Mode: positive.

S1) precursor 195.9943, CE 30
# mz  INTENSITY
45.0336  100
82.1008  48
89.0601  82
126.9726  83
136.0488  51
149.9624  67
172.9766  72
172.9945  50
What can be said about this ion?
Reads as inorganic or metal-containing ion. A better scan would help confirm this. Confidence 0.78. Elutes at 1.2 min.

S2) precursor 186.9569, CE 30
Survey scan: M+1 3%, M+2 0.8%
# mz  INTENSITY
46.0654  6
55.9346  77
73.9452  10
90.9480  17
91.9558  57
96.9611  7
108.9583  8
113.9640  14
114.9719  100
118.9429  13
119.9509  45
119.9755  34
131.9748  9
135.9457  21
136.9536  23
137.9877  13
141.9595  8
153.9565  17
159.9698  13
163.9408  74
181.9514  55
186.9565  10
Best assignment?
Reads as inorganic or metal-containing ion. Confidence 0.80. Elutes at 1.2 min.

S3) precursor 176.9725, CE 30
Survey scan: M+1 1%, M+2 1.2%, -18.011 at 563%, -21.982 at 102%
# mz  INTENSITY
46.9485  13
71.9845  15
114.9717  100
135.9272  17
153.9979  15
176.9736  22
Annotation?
Reads as inorganic or metal-containing ion. Confidence 0.80. Elutes at 1.2 min.

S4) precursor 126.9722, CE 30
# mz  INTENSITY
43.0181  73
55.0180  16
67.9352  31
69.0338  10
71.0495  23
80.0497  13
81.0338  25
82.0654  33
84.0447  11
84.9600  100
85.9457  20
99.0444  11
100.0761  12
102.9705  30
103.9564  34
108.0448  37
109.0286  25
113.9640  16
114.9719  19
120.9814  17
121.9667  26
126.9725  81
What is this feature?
Reads as inorganic or metal-containing ion. A better scan would help confirm this. Confidence 0.78. The spectrum may be mixed. Elutes at 1.2 min.

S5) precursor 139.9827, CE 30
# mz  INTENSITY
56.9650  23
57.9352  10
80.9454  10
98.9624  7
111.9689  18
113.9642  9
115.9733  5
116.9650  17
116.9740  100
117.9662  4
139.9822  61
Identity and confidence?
Reads as inorganic or metal-containing ion. Confidence 0.80. The spectrum may be mixed. Elutes at 1.2 min.

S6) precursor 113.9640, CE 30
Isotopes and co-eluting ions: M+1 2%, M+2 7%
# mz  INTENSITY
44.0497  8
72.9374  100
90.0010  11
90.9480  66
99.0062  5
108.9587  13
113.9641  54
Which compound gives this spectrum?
Probably not a sample metabolite as such: iron adduct ion, FeC2H4NO+. Confidence 0.97. Elutes at 1.2 min.

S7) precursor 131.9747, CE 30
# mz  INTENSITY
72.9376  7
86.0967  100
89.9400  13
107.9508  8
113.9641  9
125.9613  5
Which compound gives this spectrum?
Probably not a sample metabolite as such: iron adduct ion, FeC2H6NO2+. A better scan would help confirm this. Confidence 0.95. The spectrum may be mixed. Elutes at 1.2 min.

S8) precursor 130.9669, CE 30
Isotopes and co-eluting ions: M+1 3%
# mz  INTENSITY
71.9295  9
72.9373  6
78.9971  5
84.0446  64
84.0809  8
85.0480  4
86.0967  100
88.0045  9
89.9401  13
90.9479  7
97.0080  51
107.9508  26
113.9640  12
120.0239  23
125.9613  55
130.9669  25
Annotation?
Probably not a sample metabolite as such: iron adduct ion, FeC2H5NO2+. A better scan would help confirm this. Confidence 0.95. Elutes at 1.2 min.

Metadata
Mass spectrometer: Thermo Orbitrap Exploris 120
Study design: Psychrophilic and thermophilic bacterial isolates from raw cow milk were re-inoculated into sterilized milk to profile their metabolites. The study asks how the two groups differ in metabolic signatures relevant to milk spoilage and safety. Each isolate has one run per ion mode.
Sample: method: positive ion mode; strain: isolate BR2; material: sterilized milk culture; group: thermophile; treatment: thermophilic isolate inoculated, 55 C for 48 hours
Dataset: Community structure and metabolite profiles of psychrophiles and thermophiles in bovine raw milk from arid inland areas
